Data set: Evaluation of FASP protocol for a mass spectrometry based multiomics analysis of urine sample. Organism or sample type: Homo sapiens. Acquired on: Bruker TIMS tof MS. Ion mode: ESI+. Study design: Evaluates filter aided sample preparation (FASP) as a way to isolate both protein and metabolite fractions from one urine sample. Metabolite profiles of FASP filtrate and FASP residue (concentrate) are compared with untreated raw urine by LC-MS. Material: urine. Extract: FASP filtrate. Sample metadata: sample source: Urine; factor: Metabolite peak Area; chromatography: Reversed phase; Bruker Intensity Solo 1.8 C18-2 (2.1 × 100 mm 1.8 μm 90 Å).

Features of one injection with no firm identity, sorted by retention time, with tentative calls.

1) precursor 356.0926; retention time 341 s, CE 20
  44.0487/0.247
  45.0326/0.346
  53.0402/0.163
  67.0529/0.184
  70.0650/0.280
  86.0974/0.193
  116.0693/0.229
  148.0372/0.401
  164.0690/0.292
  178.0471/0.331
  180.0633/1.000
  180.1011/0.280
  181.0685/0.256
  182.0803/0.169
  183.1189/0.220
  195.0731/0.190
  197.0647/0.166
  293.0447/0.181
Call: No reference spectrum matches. Formula: undetermined. Precursor loses C6H8O6 to 180.0633. Small ions: 116.0693 C5H10NO2+, 86.0974 C5H12N+, 70.0650 C4H8N+, 53.0402 C4H5+, 45.0326 C2H5O+, 44.0487 C2H6N+. Commonly read as 86.0974 (leucine or isoleucine immonium), 70.0650 (proline immonium), though other structures fit.

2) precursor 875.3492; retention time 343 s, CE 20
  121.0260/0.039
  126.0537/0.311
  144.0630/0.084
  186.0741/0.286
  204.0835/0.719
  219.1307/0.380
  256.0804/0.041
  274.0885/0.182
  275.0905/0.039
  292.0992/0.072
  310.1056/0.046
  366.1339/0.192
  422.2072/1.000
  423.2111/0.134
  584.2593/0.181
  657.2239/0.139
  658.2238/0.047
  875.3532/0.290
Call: Main product ions: 219.1307 C9H19N2O4+, 126.0537 C6H8NO2+. Ion formula probably C34H59N4O22+.

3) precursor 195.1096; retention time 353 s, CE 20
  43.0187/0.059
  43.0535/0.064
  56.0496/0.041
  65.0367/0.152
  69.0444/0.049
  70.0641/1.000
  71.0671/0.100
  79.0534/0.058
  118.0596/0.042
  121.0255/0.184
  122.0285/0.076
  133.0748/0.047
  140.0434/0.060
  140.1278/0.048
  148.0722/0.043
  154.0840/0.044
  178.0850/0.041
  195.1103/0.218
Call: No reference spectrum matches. Formula candidates: C10H15N2O2+, score 0.34. Small ions: 70.0641 C4H8N+, 43.0535 C3H7+, 43.0187 C2H3O+. Commonly read as 70.0641 (proline immonium), though other structures fit.

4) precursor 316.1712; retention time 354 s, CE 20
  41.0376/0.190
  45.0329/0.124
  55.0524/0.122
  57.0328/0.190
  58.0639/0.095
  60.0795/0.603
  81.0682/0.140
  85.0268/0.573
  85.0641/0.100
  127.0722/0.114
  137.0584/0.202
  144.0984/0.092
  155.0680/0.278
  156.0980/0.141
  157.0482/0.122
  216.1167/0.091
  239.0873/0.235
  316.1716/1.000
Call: Ion formula probably C15H26NO6+. Likely class: Fatty Acyls.

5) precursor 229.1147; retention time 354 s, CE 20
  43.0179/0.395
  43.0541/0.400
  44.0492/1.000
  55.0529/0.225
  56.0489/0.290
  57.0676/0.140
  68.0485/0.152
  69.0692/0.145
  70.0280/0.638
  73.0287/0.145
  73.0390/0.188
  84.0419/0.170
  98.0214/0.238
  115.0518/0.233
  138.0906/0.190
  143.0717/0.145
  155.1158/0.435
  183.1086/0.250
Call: Ion formula probably C10H17N2O4+. This ion alone may not settle the call.

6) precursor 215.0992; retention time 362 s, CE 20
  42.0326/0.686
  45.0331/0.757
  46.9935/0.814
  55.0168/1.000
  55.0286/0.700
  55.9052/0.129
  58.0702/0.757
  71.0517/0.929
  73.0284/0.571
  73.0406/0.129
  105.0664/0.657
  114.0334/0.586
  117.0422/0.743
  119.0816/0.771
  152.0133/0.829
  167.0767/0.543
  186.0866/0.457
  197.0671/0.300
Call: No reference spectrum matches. Formula: undetermined. Small ions: 73.0406 C2H5N2O+, 73.0284 C3H5O2+, 55.0168 C3H3O+, 45.0331 C2H5O+, 42.0326 C2H4N+.

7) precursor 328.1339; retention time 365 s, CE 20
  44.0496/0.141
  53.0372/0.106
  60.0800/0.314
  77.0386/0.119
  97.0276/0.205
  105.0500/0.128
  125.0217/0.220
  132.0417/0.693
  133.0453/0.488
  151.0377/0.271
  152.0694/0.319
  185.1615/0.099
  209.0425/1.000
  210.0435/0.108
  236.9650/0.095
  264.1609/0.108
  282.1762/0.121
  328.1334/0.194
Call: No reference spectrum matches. Formula: undetermined. Small ions: 60.0800 C3H10N+, 44.0496 C2H6N+.

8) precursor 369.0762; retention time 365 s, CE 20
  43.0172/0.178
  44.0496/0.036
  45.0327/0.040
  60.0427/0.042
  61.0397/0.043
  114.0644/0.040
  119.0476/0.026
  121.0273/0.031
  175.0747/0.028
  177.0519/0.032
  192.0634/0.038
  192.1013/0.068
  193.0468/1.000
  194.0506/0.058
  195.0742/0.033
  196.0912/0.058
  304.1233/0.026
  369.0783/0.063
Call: Ion formula probably C16H17O10+. A better scan would help confirm this.
Possible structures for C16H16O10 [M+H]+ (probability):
Cc1cc(=O)oc2c(OC3OC(C(=O)O)C(O)C(O)C3O)c(O)ccc12 6%
O=C(O)C1OC(Oc2ccc3cc(CO)oc(=O)c3c2)C(O)C(O)C1O 4%
not listed 90%

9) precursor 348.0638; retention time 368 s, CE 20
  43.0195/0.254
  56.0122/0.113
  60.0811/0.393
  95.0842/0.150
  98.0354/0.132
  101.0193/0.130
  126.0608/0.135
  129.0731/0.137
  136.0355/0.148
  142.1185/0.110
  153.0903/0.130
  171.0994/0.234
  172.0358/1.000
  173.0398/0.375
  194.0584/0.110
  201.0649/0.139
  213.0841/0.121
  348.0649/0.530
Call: Ion formula probably C14H15NNaO8+. This ion alone may not settle the call.

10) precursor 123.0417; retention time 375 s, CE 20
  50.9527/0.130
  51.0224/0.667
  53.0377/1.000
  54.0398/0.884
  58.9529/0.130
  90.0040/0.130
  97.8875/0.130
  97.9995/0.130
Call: Ion formula probably C7H7O2+. Possibly formed in the source.

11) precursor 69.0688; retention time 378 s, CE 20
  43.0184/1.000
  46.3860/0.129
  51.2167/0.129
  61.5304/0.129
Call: Ion formula C5H9+; adduct and structure open. Possibly formed in the source. Much of the strong signal is not assigned to this ion.

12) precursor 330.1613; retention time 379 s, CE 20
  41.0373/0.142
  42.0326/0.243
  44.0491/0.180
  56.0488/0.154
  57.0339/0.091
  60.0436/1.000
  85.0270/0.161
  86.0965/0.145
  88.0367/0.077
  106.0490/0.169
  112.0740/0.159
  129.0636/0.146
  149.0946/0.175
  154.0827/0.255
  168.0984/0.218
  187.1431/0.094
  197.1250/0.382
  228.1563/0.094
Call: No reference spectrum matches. Formula: undetermined. Small ions: 106.0490 C3H8NO3+, 86.0965 C5H12N+, 60.0436 C2H6NO+, 57.0339 C3H5O+, 56.0488 C3H6N+, 44.0491 C2H6N+, 42.0326 C2H4N+, 41.0373 C3H5+. The spectrum may be mixed.

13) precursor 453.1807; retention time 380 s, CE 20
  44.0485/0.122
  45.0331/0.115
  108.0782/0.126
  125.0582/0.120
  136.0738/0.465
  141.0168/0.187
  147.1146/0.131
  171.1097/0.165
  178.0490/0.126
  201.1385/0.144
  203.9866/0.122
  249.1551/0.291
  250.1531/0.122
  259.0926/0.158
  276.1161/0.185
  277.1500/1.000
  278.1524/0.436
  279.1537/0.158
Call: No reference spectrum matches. Formula: undetermined. Precursor loses C6H8O6 to 277.1500. Small ions: 45.0331 C2H5O+, 44.0485 C2H6N+.

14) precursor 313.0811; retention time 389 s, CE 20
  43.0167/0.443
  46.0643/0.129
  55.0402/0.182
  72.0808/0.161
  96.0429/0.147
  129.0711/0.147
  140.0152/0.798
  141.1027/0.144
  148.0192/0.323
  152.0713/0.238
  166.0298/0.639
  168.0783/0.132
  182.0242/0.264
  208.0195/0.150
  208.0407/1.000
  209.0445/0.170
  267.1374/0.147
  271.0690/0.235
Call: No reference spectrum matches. Formula: undetermined. Precursor loses C2H2O to 271.0690. Small ions: 72.0808 C4H10N+, 46.0643 C2H8N+, 43.0167 C2H3O+.

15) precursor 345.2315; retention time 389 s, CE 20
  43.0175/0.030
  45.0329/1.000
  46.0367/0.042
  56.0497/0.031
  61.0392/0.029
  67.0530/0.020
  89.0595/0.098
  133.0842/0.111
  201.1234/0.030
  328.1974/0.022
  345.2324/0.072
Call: Likely heptaethylene glycol, OCCOCCOCCOCCOCCOCCOCCO (C14H30O8, [M+NH4]+). Likely class: Organooxygen compounds. The selected precursor is its M+1 isotope peak.

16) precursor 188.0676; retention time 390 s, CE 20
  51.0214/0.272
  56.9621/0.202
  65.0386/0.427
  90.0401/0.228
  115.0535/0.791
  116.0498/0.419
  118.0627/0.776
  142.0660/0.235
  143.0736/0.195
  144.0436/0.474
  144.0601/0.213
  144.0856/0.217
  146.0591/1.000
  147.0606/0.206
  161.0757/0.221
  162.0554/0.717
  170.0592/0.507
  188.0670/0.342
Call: Ion formula probably C11H10NO2+.

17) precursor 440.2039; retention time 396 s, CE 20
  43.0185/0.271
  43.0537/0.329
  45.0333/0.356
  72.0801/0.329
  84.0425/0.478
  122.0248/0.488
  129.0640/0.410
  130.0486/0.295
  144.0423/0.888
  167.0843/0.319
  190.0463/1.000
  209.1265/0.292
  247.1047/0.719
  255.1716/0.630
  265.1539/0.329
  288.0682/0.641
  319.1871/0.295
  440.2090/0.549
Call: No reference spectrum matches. Formula: undetermined. Small ions: 72.0801 C4H10N+, 45.0333 C2H5O+, 43.0537 C3H7+, 43.0185 C2H3O+.

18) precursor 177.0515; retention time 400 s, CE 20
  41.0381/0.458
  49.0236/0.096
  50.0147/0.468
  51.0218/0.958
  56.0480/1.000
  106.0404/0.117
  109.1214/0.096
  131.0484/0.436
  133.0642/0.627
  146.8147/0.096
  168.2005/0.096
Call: Ion formula probably C10H9O3+. A better scan would help confirm this.

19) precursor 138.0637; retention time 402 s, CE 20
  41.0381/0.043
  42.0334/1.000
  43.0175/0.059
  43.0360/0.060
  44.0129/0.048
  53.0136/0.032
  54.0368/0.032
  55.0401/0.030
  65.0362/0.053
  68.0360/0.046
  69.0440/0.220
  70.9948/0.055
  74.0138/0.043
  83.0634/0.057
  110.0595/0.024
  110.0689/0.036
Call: Likely formula C6H7N3O ([M+H]+, ion C6H8N3O+). A better scan would help confirm this.

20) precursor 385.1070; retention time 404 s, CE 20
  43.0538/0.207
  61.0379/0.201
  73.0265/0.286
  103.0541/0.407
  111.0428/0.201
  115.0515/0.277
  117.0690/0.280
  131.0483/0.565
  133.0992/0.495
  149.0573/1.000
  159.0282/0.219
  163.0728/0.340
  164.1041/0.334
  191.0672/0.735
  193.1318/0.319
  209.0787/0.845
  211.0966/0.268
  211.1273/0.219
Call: Ion formula probably C17H21O10+. This ion alone may not settle the call.

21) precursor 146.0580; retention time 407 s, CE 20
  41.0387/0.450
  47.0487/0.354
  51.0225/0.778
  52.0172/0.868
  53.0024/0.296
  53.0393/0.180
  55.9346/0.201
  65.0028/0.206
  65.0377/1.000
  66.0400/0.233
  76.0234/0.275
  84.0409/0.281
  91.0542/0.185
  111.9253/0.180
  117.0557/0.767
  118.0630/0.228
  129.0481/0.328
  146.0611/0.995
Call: Fragments: 118.0630 C8H8N+, 65.0377 C5H5+, 53.0024 C3HO+, 52.0172 C3H2N+, 51.0225 C4H3+, 41.0387 C3H5+. Ion formula probably C9H8NO+.

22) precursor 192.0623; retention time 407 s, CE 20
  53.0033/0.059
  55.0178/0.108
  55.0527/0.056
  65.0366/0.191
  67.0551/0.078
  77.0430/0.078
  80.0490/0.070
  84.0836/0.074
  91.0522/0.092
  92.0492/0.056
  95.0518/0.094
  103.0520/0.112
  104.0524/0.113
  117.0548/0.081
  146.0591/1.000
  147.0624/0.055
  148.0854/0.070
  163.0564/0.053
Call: Ion formula probably C10H10NO3+. A better scan would help confirm this.

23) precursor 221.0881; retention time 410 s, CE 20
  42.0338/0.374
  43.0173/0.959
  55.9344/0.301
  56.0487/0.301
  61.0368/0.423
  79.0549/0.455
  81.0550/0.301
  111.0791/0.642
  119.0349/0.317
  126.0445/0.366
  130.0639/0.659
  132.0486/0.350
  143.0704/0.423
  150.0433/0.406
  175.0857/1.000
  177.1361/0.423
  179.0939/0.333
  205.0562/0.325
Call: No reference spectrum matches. Formula candidates: C11H13N2O3+, score 0.57. If right, neutral C11H12N2O3, [M+H]+. Small ions: 79.0549 C6H7+, 56.0487 C3H6N+, 43.0173 C2H3O+, 42.0338 C2H4N+.

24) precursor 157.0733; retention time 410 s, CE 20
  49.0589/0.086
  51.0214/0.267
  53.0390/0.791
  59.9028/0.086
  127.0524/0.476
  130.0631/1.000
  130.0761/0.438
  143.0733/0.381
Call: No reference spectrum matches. Formula candidates: C10H9N2+, score 0.72. If right, neutral C10H8N2, [M+H]+. Assuming C10H9N2+: fragment formulas: 130.0631 C9H8N+, 53.0390 C4H5+, 51.0214 C4H3+. Precursor loses HCN to 130.0631.

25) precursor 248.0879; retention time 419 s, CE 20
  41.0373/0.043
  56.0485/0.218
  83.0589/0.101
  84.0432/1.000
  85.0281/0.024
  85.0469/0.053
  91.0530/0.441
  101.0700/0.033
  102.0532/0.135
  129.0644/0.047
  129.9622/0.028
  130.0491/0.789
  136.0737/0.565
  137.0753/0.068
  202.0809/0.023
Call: Tentatively N-Phenylacetylglutamic acid, O=C(O)CCC(NC(=O)Cc1ccccc1)C(=O)O or a related isomer (C13H15NO5, [M+H-H2O]+). Likely class: Carboxylic acids and derivatives.
Possible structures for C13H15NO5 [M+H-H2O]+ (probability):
N-Phenylacetylglutamic acid, O=C(O)CCC(NC(=O)Cc1ccccc1)C(=O)O 44%
not listed 56%
